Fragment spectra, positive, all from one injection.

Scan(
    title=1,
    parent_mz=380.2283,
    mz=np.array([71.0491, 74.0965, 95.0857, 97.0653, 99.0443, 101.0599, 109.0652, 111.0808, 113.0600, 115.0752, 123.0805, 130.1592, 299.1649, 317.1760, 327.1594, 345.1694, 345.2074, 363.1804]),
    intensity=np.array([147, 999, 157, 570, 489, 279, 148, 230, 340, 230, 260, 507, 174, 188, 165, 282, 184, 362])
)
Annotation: The ion is C17H34NO8+. A better scan would help confirm this. RT 339 s.

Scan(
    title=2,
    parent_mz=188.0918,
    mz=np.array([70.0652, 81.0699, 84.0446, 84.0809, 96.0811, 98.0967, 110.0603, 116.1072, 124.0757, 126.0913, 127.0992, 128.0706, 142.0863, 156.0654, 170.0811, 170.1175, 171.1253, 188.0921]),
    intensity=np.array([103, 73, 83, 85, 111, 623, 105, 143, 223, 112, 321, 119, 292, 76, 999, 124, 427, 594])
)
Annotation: Mass differences fit H2O to 170.0811, CH2O2 to 142.0863, C2H4O2 to 128.0706, CH2O2 + H2O to 124.0757. Likely formula C8H13NO4 ([M+H]+, ion C8H14NO4+). RT 97 s.

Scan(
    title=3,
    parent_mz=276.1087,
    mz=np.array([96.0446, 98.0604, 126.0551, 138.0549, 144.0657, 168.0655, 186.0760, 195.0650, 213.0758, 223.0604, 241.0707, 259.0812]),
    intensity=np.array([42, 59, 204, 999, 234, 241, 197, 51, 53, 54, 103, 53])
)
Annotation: Mass differences fit H2O + NH3 to 241.0707, C5H8O4 to 144.0657. [M+H-H2O]+ of C11H19NO8, probably N-Acetylmuramic Acid, CC(=O)NC1C(O)OC(CO)C(O)C1OC(C)C(=O)O. RT 98 s.
Candidates, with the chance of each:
- N-Acetylmuramic Acid, CC(=O)NC1C(O)OC(CO)C(O)C1OC(C)C(=O)O as [M+H-H2O]+ 0.76
- CC(O)=NC1C2OCC(O2)C(O)C1OC(C)C(=O)O as [M+H]+ 0.13
- none of these 0.11

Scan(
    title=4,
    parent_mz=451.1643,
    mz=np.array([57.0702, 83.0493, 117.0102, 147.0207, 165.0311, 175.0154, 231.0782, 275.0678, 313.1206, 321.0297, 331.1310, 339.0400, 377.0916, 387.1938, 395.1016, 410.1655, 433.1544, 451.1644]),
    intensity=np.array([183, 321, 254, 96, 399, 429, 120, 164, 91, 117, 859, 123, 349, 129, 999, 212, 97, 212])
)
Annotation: Mass differences fit C4H8 to 395.1016. Best ion formula, uncertain: C19H33O8P2+. RT 378 s.

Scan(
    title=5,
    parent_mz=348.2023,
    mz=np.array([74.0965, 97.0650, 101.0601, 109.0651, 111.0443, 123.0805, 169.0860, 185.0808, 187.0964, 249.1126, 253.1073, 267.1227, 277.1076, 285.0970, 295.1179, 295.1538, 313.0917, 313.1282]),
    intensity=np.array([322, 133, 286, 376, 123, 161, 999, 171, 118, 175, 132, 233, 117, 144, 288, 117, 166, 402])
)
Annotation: The ion is C16H30NO7+. A better scan would help confirm this. RT 208 s.

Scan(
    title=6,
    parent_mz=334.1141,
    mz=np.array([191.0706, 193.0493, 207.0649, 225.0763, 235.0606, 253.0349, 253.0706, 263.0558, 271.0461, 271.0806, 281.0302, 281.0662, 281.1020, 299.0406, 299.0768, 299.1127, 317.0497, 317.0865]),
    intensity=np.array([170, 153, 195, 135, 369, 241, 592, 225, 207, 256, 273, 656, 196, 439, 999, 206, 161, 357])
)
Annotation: Mass differences fit NH3 to 317.0865, H2O + NH3 to 299.0768. Likely formula C13H16O9 ([M+NH4]+, ion C13H20NO9+). RT 74 s.

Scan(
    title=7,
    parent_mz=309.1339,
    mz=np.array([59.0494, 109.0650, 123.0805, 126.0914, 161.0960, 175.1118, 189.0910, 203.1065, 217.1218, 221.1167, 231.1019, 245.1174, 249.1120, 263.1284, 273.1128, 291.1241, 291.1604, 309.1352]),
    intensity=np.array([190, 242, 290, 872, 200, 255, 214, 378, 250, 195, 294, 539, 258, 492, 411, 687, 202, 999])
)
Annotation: Mass differences fit H2O to 291.1241, 2 H2O to 273.1128, CH2O2 to 263.1284, CH2O2 + H2O to 245.1174. Likely formula C16H20O6 ([M+H]+, ion C16H21O6+). RT 226 s.

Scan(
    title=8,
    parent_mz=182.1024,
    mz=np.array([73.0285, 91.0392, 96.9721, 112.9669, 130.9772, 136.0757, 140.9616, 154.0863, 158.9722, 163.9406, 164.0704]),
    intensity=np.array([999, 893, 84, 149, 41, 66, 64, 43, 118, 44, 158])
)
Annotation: Mass differences fit C3H9NO2 to 91.0392. Best ion formula, uncertain: C6H16NO5+. RT 100 s.

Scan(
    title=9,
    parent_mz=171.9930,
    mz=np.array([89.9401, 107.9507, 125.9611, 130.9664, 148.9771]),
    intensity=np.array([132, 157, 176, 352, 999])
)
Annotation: Likely inorganic or metal-containing ion. RT 5 s.

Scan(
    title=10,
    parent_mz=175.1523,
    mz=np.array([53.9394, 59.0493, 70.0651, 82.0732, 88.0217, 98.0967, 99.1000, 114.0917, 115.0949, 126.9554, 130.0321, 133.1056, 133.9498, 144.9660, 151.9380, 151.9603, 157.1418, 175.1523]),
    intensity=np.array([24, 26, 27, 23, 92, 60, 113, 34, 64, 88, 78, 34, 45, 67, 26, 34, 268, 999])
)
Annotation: Mass differences fit H2O to 157.1418, C3H6 to 133.1056. The ion is C9H20NO2+. The selected precursor is its M+1 isotope peak. RT 66 s.

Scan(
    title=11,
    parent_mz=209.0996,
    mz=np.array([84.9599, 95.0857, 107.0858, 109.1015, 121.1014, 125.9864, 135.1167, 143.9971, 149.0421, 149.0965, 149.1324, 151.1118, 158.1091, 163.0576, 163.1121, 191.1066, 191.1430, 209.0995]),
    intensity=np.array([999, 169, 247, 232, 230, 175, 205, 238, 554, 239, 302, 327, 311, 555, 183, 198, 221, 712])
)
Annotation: Mass differences fit C2H6O to 163.0576. The ion is C12H17OS+. A better scan would help confirm this. RT 314 s.

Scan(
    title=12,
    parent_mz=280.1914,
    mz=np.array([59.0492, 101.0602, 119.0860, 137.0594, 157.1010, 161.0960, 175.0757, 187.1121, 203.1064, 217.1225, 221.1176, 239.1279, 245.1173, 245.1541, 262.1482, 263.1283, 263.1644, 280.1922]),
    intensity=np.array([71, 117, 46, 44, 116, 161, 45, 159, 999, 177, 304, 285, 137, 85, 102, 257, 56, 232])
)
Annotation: Mass differences fit C3H9N to 221.1176. Likely formula C16H22O3 ([M+NH4]+, ion C16H26NO3+). RT 317 s.

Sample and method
Source given for the study: Cyanobacteria
Acquired on: Q Exactive
Study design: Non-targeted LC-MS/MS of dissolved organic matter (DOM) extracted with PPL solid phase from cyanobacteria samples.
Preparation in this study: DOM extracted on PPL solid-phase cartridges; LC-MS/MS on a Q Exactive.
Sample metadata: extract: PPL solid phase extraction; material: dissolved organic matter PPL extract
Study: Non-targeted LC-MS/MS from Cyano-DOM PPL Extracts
